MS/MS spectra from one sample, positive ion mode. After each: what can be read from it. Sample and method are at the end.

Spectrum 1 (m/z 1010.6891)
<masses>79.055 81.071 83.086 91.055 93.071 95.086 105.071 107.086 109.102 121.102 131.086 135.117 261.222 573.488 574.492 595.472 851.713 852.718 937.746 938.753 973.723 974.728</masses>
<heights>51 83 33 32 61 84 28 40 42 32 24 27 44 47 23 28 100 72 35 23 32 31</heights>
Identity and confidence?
Low-mass fragments fit 135.117 C10H15+, 131.086 C10H11+, 121.102 C9H13+, 109.102 C8H13+, 107.086 C8H11+, 105.071 C8H9+, 95.086 C7H11+, 93.071 C7H9+, 91.055 C7H7+, 83.086 C6H11+, 81.071 C6H9+, 79.055 C6H7+. Often a marker: 91.055 (benzyl or tropylium); isomers are possible. Formula: undetermined. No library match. RT = 14.8 min

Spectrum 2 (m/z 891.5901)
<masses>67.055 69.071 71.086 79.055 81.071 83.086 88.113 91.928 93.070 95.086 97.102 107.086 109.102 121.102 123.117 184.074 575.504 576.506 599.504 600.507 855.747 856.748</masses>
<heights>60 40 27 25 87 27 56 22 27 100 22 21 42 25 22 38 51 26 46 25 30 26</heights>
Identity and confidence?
Low-mass fragments fit 123.117 C9H15+, 121.102 C9H13+, 109.102 C8H13+, 107.086 C8H11+, 97.102 C7H13+, 95.086 C7H11+, 93.070 C7H9+, 88.113 C5H14N+, 83.086 C6H11+, 81.071 C6H9+, 79.055 C6H7+, 71.086 C5H11+, 69.071 C5H9+, 67.055 C5H7+. Formula: undetermined. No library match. RT = 14.8 min

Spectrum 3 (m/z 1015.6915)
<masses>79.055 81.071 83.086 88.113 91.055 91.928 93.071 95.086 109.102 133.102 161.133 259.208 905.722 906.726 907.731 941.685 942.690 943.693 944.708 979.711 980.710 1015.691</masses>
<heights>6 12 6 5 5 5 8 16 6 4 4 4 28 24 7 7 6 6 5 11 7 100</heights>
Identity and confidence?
Low-mass fragments fit 161.133 C12H17+, 133.102 C10H13+, 109.102 C8H13+, 95.086 C7H11+, 93.071 C7H9+, 91.055 C7H7+, 88.113 C5H14N+, 83.086 C6H11+, 81.071 C6H9+, 79.055 C6H7+. Often a marker: 91.055 (benzyl or tropylium); isomers are possible. Formula: undetermined. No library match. RT = 14.8 min

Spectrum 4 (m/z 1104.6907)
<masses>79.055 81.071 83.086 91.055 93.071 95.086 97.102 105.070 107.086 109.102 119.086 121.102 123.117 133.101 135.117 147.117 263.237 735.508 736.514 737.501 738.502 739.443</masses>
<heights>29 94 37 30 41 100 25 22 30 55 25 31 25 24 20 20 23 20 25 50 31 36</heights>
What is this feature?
Low-mass fragments fit 147.117 C11H15+, 135.117 C10H15+, 133.101 C10H13+, 123.117 C9H15+, 121.102 C9H13+, 119.086 C9H11+, 109.102 C8H13+, 107.086 C8H11+, 105.070 C8H9+, 97.102 C7H13+, 95.086 C7H11+, 93.071 C7H9+, 91.055 C7H7+, 83.086 C6H11+, 81.071 C6H9+, 79.055 C6H7+. Often a marker: 91.055 (benzyl or tropylium); isomers are possible. Formula: undetermined. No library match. RT = 14.8 min

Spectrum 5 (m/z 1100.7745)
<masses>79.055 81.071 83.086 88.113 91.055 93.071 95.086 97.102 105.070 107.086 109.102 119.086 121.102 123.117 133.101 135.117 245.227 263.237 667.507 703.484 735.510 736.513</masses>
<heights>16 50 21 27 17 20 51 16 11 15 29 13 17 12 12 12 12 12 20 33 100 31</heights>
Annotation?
Low-mass fragments fit 135.117 C10H15+, 133.101 C10H13+, 123.117 C9H15+, 121.102 C9H13+, 119.086 C9H11+, 109.102 C8H13+, 107.086 C8H11+, 105.070 C8H9+, 97.102 C7H13+, 95.086 C7H11+, 93.071 C7H9+, 91.055 C7H7+, 88.113 C5H14N+, 83.086 C6H11+, 81.071 C6H9+, 79.055 C6H7+. Often a marker: 91.055 (benzyl or tropylium); isomers are possible. Formula: undetermined. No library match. RT = 14.8 min

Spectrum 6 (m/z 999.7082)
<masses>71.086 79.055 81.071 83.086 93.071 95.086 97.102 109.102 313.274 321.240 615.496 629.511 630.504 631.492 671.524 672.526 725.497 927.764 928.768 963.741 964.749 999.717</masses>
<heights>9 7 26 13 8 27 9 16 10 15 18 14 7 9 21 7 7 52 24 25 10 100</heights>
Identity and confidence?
Losses from the precursor: HCl to 963.741. Low-mass fragments fit 109.102 C8H13+, 97.102 C7H13+, 95.086 C7H11+, 93.071 C7H9+, 83.086 C6H11+, 81.071 C6H9+, 79.055 C6H7+, 71.086 C5H11+. Formula: undetermined. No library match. RT = 14.8 min

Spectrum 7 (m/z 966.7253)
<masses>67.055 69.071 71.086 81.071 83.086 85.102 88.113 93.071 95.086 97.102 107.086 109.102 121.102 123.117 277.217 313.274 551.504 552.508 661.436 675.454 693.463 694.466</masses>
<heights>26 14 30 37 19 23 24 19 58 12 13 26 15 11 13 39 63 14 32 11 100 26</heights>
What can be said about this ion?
Low-mass fragments fit 123.117 C9H15+, 121.102 C9H13+, 109.102 C8H13+, 107.086 C8H11+, 97.102 C7H13+, 95.086 C7H11+, 93.071 C7H9+, 88.113 C5H14N+, 85.102 C6H13+, 83.086 C6H11+, 81.071 C6H9+, 71.086 C5H11+, 69.071 C5H9+, 67.055 C5H7+. Formula: undetermined. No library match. RT = 14.8 min

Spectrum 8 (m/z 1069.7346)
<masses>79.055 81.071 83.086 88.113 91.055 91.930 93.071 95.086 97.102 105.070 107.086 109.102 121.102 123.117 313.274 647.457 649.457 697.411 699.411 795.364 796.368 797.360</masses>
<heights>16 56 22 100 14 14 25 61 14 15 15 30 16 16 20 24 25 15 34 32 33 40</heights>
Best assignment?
Low-mass fragments fit 123.117 C9H15+, 121.102 C9H13+, 109.102 C8H13+, 107.086 C8H11+, 105.070 C8H9+, 97.102 C7H13+, 95.086 C7H11+, 93.071 C7H9+, 91.055 C7H7+, 88.113 C5H14N+, 83.086 C6H11+, 81.071 C6H9+, 79.055 C6H7+. Formula: undetermined. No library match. RT = 14.8 min

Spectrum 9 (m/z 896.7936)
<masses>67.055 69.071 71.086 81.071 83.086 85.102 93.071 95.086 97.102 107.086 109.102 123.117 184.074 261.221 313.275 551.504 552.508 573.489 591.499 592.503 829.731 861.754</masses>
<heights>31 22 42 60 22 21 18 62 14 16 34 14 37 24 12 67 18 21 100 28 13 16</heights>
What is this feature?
Low-mass fragments fit 123.117 C9H15+, 109.102 C8H13+, 107.086 C8H11+, 97.102 C7H13+, 95.086 C7H11+, 93.071 C7H9+, 85.102 C6H13+, 83.086 C6H11+, 81.071 C6H9+, 71.086 C5H11+, 69.071 C5H9+, 67.055 C5H7+. Formula: undetermined. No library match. RT = 14.8 min

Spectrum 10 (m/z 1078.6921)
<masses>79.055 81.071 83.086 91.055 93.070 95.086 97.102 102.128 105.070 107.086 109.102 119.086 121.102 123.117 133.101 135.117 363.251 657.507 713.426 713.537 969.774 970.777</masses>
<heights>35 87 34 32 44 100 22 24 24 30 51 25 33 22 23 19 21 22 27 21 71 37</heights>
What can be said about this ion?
Low-mass fragments fit 135.117 C10H15+, 133.101 C10H13+, 123.117 C9H15+, 121.102 C9H13+, 119.086 C9H11+, 109.102 C8H13+, 107.086 C8H11+, 105.070 C8H9+, 102.128 C6H16N+, 97.102 C7H13+, 95.086 C7H11+, 93.070 C7H9+, 91.055 C7H7+, 83.086 C6H11+, 81.071 C6H9+, 79.055 C6H7+. Often a marker: 91.055 (benzyl or tropylium); isomers are possible. Formula: undetermined. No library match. RT = 14.9 min

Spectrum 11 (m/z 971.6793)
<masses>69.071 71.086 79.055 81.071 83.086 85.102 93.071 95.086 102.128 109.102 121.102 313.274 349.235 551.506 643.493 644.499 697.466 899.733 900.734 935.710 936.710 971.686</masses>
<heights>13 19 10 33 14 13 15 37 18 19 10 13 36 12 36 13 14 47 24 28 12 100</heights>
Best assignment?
Losses from the precursor: HCl to 935.710. Low-mass fragments fit 121.102 C9H13+, 109.102 C8H13+, 102.128 C6H16N+, 95.086 C7H11+, 93.071 C7H9+, 85.102 C6H13+, 83.086 C6H11+, 81.071 C6H9+, 79.055 C6H7+, 71.086 C5H11+, 69.071 C5H9+. Formula: undetermined. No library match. RT = 14.9 min

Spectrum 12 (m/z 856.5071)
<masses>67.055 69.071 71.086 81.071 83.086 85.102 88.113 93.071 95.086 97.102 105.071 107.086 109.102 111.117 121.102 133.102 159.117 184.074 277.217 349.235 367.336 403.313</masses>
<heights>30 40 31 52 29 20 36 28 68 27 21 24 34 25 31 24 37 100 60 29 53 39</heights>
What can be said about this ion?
Low-mass fragments fit 159.117 C12H15+, 133.102 C10H13+, 121.102 C9H13+, 111.117 C8H15+, 109.102 C8H13+, 107.086 C8H11+, 105.071 C8H9+, 97.102 C7H13+, 95.086 C7H11+, 93.071 C7H9+, 88.113 C5H14N+, 85.102 C6H13+, 83.086 C6H11+, 81.071 C6H9+, 71.086 C5H11+, 69.071 C5H9+, 67.055 C5H7+. Formula: undetermined. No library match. RT = 14.9 min

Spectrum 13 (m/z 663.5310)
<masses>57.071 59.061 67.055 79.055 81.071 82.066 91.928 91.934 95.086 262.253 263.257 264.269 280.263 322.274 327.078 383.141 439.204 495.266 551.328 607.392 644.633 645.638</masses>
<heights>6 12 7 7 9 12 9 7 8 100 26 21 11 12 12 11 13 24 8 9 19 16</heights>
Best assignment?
Low-mass fragments fit 95.086 C7H11+, 82.066 C5H8N+, 81.071 C6H9+, 79.055 C6H7+, 67.055 C5H7+, 59.061 C2H7N2+, 57.071 C4H9+. Formula: undetermined. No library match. RT = 14.9 min

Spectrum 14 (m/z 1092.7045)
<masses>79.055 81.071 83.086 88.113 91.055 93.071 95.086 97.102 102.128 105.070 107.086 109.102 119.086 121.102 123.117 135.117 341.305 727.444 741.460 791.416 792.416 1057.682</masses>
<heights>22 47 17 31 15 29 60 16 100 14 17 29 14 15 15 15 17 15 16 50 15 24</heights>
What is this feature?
Low-mass fragments fit 135.117 C10H15+, 123.117 C9H15+, 121.102 C9H13+, 119.086 C9H11+, 109.102 C8H13+, 107.086 C8H11+, 105.070 C8H9+, 102.128 C6H16N+, 97.102 C7H13+, 95.086 C7H11+, 93.071 C7H9+, 91.055 C7H7+, 88.113 C5H14N+, 83.086 C6H11+, 81.071 C6H9+, 79.055 C6H7+. Formula: undetermined. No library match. RT = 14.9 min

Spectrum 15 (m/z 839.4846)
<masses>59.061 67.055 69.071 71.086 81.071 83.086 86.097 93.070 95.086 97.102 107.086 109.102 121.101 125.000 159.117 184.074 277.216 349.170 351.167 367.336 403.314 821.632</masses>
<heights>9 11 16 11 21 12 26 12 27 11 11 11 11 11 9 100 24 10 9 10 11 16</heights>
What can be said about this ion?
Low-mass fragments fit 121.101 C9H13+, 109.102 C8H13+, 107.086 C8H11+, 97.102 C7H13+, 95.086 C7H11+, 93.070 C7H9+, 86.097 C5H12N+, 83.086 C6H11+, 81.071 C6H9+, 71.086 C5H11+, 69.071 C5H9+, 67.055 C5H7+, 59.061 C2H7N2+. Formula: undetermined. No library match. RT = 14.9 min

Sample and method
Species: Homo sapiens
Mass spectrometer: Q-Exactive
Preparation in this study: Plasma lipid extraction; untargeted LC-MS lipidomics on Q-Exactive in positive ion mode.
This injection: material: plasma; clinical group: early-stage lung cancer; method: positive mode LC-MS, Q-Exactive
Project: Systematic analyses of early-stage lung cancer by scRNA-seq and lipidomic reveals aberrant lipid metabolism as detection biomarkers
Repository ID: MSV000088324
